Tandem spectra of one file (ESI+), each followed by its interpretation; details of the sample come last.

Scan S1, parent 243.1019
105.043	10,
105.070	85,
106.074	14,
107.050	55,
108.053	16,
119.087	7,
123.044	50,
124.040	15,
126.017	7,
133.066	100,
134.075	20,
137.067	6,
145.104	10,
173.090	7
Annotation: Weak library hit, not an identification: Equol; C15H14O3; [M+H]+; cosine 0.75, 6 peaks. Ranked ion formulas (unconfirmed): C15H15O3+ (score 0.74, explains 42%). Assuming C15H15O3+: peaks explained: 133.066 C9H9O+, 123.044 C7H7O2+, 107.050 C7H7O+, 105.070 C8H9+. Elutes at 207 s.

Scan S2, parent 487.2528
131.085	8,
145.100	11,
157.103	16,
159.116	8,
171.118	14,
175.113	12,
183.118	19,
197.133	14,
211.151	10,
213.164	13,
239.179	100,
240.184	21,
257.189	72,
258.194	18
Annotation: Tentative composition C24H39O10+. Estimated probability 0.54. Elutes at 197 s.
Peaks: 257.189 C18H25O+; 239.179 C18H23+; 213.164 C16H21+; 197.133 C15H17+; 183.118 C14H15+; 175.113 C12H15O+; 171.118 C13H15+; 159.116 C12H15+; 157.103 C12H13+; 131.085 C10H11+

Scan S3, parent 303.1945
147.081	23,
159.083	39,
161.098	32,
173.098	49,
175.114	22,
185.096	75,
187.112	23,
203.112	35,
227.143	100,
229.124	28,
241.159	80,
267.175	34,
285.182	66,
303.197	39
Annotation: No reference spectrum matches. No formula scored well. Mass differences fit 2 H2O to 267.175. Elutes at 191 s.

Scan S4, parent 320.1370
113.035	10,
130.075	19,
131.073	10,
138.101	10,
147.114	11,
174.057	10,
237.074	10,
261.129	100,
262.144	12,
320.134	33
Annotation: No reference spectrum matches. Ranked ion formulas (unconfirmed): C19H18N3O2+ (score 0.10, explains 65%). Elutes at 102 s.

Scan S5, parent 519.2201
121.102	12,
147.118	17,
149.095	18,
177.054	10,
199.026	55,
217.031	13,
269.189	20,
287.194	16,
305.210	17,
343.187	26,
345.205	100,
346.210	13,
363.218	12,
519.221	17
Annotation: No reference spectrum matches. No formula scored well. Mass differences fit C6H8O6 to 343.187. Small ions: 147.118 C11H15+, 121.102 C9H13+. Elutes at 193 s.

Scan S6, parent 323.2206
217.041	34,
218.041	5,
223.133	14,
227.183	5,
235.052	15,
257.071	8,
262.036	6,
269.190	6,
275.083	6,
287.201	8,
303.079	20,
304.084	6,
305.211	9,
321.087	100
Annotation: Tentative composition C19H31O4+. Some main peaks are unassigned, so the spectrum may be mixed. Elutes at 209 s.

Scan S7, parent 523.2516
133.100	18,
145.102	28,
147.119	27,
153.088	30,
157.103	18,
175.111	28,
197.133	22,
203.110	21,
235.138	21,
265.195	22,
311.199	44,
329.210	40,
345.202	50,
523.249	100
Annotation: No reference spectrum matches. No formula scored well. Small ions: 145.102 C11H13+. Elutes at 194 s.

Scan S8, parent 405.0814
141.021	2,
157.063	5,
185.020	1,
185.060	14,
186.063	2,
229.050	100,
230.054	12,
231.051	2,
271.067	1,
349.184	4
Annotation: Ion C19H17O10+, likely [M+H]+ of C19H16O10; structure open. Class: Organooxygen compounds. Estimated probability 0.99. Elutes at 180 s.
Peaks: 229.050 C13H9O4+; 185.060 C12H9O2+
Ranked candidates for C19H16O10 [M+H]+: urolithin A 8-O-glucuronide, O=C(O)C1OC(Oc2ccc3c(c2)c(=O)oc2cc(O)ccc23)C(O)C(O)C1O (22%); O=C(O)C1OC(Oc2ccc3c(c2)oc(=O)c2cc(O)ccc23)C(O)C(O)C1O (17%); something else (61%)

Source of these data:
Source given for the study: animalia
Acquired on: maXis
Preparation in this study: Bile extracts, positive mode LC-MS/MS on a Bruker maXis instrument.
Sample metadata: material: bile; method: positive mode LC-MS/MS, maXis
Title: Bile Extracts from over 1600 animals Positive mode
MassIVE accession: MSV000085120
